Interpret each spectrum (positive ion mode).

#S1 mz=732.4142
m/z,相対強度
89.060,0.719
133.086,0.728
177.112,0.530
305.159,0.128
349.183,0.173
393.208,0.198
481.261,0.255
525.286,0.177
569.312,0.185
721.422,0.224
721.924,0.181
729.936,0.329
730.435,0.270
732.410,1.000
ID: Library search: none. Formula: undetermined. By mass alone: 133.086 C6H13O3+, 89.060 C4H9O2+. Commonly read as 133.086 (polyethylene glycol unit), 89.060 (polyethylene glycol unit), though other structures fit. Observed at 3.4 min.

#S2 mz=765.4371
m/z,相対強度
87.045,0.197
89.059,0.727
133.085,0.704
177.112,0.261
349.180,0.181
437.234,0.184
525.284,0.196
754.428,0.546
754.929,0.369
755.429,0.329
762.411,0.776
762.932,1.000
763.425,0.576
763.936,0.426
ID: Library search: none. Formula: undetermined. By mass alone: 89.059 C4H9O2+, 87.045 C4H7O2+. Commonly read as 89.059 (polyethylene glycol unit), though other structures fit. Observed at 3.4 min.

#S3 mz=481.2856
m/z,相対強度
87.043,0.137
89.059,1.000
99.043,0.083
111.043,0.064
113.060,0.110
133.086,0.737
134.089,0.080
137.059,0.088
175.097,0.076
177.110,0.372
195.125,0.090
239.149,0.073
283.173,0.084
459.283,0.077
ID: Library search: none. Formula: undetermined. By mass alone: 133.086 C6H13O3+, 113.060 C6H9O2+, 89.059 C4H9O2+, 87.043 C4H7O2+. Commonly read as 133.086 (polyethylene glycol unit), 89.059 (polyethylene glycol unit), though other structures fit. Observed at 3.4 min.

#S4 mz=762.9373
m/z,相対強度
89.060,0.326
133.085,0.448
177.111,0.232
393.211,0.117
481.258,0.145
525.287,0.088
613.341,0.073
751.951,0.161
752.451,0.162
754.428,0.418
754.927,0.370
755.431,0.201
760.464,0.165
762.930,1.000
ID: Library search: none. Formula: undetermined. By mass alone: 89.060 C4H9O2+. Commonly read as 89.060 (polyethylene glycol unit), though other structures fit. Observed at 3.4 min.

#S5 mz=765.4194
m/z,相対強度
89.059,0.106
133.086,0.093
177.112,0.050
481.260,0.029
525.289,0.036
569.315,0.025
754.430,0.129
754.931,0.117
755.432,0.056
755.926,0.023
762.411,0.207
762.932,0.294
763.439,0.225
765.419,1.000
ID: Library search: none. Formula: undetermined. By mass alone: 133.086 C6H13O3+, 89.059 C4H9O2+. Commonly read as 133.086 (polyethylene glycol unit), 89.059 (polyethylene glycol unit), though other structures fit. Observed at 3.4 min.

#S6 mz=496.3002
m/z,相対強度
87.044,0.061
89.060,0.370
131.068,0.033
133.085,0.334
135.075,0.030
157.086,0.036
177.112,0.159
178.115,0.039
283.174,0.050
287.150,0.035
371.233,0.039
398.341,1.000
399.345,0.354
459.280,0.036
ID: Tentative composition C23H47NO8P+. A better scan would help confirm this. Much of the strong signal is not assigned to this ion. Observed at 3.4 min.

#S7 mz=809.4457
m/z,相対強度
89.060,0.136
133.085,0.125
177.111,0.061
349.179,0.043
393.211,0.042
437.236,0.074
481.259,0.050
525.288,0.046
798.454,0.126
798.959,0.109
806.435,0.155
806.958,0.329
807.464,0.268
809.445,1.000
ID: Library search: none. Formula: undetermined. By mass alone: 89.060 C4H9O2+. Commonly read as 89.060 (polyethylene glycol unit), though other structures fit. Observed at 3.4 min.

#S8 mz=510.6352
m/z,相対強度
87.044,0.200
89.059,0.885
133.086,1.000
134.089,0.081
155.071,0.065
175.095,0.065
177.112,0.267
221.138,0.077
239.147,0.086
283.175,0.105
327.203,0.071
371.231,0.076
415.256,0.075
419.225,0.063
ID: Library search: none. Formula: undetermined. By mass alone: 155.071 C8H11O3+, 133.086 C6H13O3+, 89.059 C4H9O2+, 87.044 C4H7O2+. Commonly read as 133.086 (polyethylene glycol unit), 89.059 (polyethylene glycol unit), though other structures fit. Observed at 3.4 min.

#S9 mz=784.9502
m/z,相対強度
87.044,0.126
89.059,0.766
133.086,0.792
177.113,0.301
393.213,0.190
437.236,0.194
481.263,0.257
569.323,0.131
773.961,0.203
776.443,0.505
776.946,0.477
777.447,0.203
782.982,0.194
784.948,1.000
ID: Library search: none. Formula: undetermined. By mass alone: 133.086 C6H13O3+, 89.059 C4H9O2+, 87.044 C4H7O2+. Commonly read as 133.086 (polyethylene glycol unit), 89.059 (polyethylene glycol unit), though other structures fit. Observed at 3.5 min.

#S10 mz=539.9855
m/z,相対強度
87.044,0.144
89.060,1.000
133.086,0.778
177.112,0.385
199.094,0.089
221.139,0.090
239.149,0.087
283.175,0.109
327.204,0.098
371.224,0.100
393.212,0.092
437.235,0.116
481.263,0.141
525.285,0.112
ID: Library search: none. Formula: undetermined. By mass alone: 89.060 C4H9O2+, 87.044 C4H7O2+. Commonly read as 89.060 (polyethylene glycol unit), though other structures fit. Observed at 3.5 min.

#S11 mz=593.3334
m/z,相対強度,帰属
211.123,0.078,C14H15N2+
212.130,0.042,
225.136,0.042,
271.142,0.088,C13H21NO5+•
283.146,0.047,
285.161,0.144,C17H21N2O2+
343.166,0.594,C19H23N2O4+
344.173,0.834,C19H24N2O4+•
345.176,0.301,
468.248,0.145,C26H34N3O5+
469.256,0.150,
470.264,0.115,C26H36N3O5+
591.318,0.058,
593.334,1.000,C33H45N4O6+ precursor
ID: Likely formula C33H44N4O6 ([M+H]+, ion C33H45N4O6+). Estimated probability 0.71. Observed at 3.5 min.
Ranked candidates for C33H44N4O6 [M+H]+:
CCC1=C(C)C(Cc2[nH]c(C=C3N=C(CC4NC(=O)C(C)C4CC)C(C)=C3CCC(=O)O)c(CCC(=O)O)c2C)NC1=O (in silico) (0.16)
none of these (0.84)

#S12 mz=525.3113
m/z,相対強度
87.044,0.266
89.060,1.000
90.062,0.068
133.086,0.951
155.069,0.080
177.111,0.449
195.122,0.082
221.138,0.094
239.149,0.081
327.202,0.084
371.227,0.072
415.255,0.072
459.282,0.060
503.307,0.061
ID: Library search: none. Formula: undetermined. By mass alone: 133.086 C6H13O3+, 89.060 C4H9O2+, 87.044 C4H7O2+. Commonly read as 133.086 (polyethylene glycol unit), 89.060 (polyethylene glycol unit), though other structures fit. Observed at 3.5 min.

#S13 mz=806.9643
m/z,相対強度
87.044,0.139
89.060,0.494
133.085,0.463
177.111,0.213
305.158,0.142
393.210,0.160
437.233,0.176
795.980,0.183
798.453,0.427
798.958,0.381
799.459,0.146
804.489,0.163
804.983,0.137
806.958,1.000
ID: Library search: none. Formula: undetermined. By mass alone: 89.060 C4H9O2+, 87.044 C4H7O2+. Commonly read as 89.060 (polyethylene glycol unit), though other structures fit. Observed at 3.5 min.

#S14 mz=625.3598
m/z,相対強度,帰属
133.086,0.091,
211.124,0.093,
231.111,0.083,
285.160,0.137,C17H21N2O2+
301.155,0.148,C17H21N2O3+
343.166,0.371,C19H23N2O4+
344.172,0.500,C19H24N2O4+•
345.177,0.131,
408.226,0.087,C24H30N3O3+
468.248,0.709,C26H34N3O5+
469.253,0.353,
593.332,1.000,C33H45N4O6+ loss of CH4O
594.336,0.394,
625.361,0.591,C34H49N4O7+ precursor
ID: Likely formula C34H48N4O7 ([M+H]+, ion C34H49N4O7+). Class: Tetrapyrroles and derivatives. A better scan would help confirm this. Estimated probability 0.90. Observed at 3.5 min.

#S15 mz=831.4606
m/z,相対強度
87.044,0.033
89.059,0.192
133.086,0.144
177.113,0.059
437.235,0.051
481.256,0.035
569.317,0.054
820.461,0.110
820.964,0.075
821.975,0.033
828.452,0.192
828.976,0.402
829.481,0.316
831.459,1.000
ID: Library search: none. Formula: undetermined. By mass alone: 133.086 C6H13O3+, 89.059 C4H9O2+, 87.044 C4H7O2+. Commonly read as 133.086 (polyethylene glycol unit), 89.059 (polyethylene glycol unit), though other structures fit. Observed at 3.5 min.

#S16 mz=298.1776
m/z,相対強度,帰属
83.086,0.249,C6H11+
84.088,0.108,
126.091,1.000,C7H12NO+
127.094,0.193,
134.093,0.074,
152.068,0.122,C6H11NNaO2+
166.085,0.195,
198.117,0.067,
211.123,0.105,
213.136,0.130,
225.140,0.085,
268.173,0.066,
285.160,0.150,
298.177,0.738,C17H25NNaO2+ precursor
ID: Tentative composition C17H25NNaO2+. A better scan would help confirm this. Estimated probability 0.72. Observed at 3.5 min.
Ranked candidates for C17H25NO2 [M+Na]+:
Menthyl anthranilate, CC1CCC(C(C)C)C(OC(=O)c2ccccc2N)C1 (0.13)
none of these (0.87)

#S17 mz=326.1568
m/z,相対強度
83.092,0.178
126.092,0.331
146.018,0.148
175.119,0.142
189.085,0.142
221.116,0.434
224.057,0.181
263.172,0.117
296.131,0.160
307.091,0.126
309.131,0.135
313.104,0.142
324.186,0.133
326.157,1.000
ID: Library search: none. Formula: undetermined. Neutral losses: NH3 to 309.131. By mass alone: 126.092 C7H12NO+. Observed at 3.5 min.

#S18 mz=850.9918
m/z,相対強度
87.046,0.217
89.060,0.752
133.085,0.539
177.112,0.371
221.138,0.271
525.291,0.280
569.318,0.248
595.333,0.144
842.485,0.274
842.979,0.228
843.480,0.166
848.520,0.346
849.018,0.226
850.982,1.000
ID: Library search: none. Formula: undetermined. By mass alone: 89.060 C4H9O2+. Commonly read as 89.060 (polyethylene glycol unit), though other structures fit. Observed at 3.5 min.

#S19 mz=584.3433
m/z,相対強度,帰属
87.043,0.127,C4H7O2+
89.060,1.000,C4H9O2+
133.085,0.766,C6H13O3+
177.112,0.281,C8H17O4+
221.139,0.119,C10H21O5+
265.161,0.089,
283.175,0.125,C12H27O7+
327.203,0.092,C14H31O8+
481.258,0.181,C29H37O6+
525.290,0.101,
569.310,0.170,
581.369,0.176,
582.333,0.104,
582.371,0.109,
ID: Tentative composition C30H50NO10+. The call may need more than this one scan. Estimated probability 0.61. Observed at 3.5 min.
Ranked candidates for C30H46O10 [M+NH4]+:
C=C1C2CCC3C4(C)CC(OC5OC(COC(=O)CC(C)C)C(O)C(O)C5O)CC(C(=O)O)C4CCC3(C2)C1O (0.17)
C=C1C2CCC3C4(C)CC(OC5OC(CO)C(O)C(O)C5OC(=O)CC(C)C)CC(C(=O)O)C4CCC3(C2)C1O (0.16)
none of these (0.67)

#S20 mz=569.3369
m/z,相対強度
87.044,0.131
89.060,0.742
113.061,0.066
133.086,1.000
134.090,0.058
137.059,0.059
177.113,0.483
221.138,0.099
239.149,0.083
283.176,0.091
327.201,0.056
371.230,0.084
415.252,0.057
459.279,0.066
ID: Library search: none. Formula: undetermined. By mass alone: 133.086 C6H13O3+, 89.060 C4H9O2+, 87.044 C4H7O2+. Commonly read as 133.086 (polyethylene glycol unit), 89.060 (polyethylene glycol unit), though other structures fit. Observed at 3.5 min.

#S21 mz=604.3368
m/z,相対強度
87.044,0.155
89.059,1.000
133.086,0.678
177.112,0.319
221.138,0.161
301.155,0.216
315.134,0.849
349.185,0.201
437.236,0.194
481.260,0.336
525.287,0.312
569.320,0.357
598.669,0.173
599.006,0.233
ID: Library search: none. Formula: undetermined. By mass alone: 133.086 C6H13O3+, 89.059 C4H9O2+, 87.044 C4H7O2+. Commonly read as 133.086 (polyethylene glycol unit), 89.059 (polyethylene glycol unit), though other structures fit. Observed at 3.6 min.

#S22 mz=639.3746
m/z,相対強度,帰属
89.059,0.215,
133.085,0.211,
285.157,0.130,C14H23NO5+•
301.154,0.127,C17H21N2O3+
343.167,0.210,C22H21N3O+•
344.171,0.510,C16H26NO7+
345.175,0.099,
468.250,1.000,
469.251,0.297,
593.333,0.907,C33H45N4O6+ loss of C2H6O
594.336,0.335,
635.680,0.132,
636.019,0.147,
639.377,0.890,C35H51N4O7+ precursor
ID: Likely formula C35H50N4O7 ([M+H]+, ion C35H51N4O7+). Estimated probability 0.89. Observed at 3.6 min.

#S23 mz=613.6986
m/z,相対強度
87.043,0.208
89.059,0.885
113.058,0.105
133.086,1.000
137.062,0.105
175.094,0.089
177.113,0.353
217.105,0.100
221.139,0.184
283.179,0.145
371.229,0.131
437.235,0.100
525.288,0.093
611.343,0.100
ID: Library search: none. Formula: undetermined. By mass alone: 133.086 C6H13O3+, 89.059 C4H9O2+, 87.043 C4H7O2+. Commonly read as 133.086 (polyethylene glycol unit), 89.059 (polyethylene glycol unit), though other structures fit. Observed at 3.6 min.

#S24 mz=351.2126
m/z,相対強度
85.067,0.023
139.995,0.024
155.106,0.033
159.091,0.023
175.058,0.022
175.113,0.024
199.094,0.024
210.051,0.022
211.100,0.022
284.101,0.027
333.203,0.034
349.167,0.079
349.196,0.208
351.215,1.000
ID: Tentative composition C18H32NaO5+. A better scan would help confirm this. Observed at 3.6 min.

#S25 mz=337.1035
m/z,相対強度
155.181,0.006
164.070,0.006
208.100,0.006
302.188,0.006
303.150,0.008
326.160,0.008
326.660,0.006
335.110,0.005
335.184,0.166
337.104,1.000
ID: Tentative composition C18H18NaO5+. Possibly formed in the source. Observed at 3.7 min.

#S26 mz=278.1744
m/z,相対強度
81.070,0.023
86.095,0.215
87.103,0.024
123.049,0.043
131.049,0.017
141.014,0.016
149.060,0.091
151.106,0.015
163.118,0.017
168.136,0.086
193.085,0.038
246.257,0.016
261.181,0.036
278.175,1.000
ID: Ion formula C16H24NO3+; adduct and structure open. Observed at 3.7 min.

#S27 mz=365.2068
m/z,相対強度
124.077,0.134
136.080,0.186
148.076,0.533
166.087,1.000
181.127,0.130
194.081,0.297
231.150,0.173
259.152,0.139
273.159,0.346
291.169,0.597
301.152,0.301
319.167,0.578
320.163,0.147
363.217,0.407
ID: Tentative composition C19H29N2O5+. A better scan would help confirm this. Observed at 3.7 min.

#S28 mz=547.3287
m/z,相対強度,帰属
116.072,0.082,
271.140,0.126,C11H19N4O4+
272.152,0.120,C16H20N2O2+•
297.157,0.184,
298.167,0.465,C18H22N2O2+•
299.170,0.109,
335.184,0.091,
337.104,1.000,C18H15N3O4+•
338.105,0.195,
422.245,0.248,
423.246,0.127,
545.244,0.103,
545.315,0.096,
547.327,0.885,C32H43N4O4+ precursor
ID: Tentative composition C32H43N4O4+. A better scan would help confirm this. Estimated probability 0.69. Observed at 3.7 min.

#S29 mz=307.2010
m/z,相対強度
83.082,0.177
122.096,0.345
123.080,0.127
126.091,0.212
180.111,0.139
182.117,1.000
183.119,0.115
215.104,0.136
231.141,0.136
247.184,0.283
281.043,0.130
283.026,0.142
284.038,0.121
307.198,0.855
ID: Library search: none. Candidate ion formulas, none certain: C17H27N2O3+ (30% of fragment height). By mass alone: 122.096 C8H12N+. Observed at 3.7 min.

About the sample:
Organism or sample type: Homo sapiens
Acquired on: maXis
Material: feces
Project: Danone fermentation study
Accession: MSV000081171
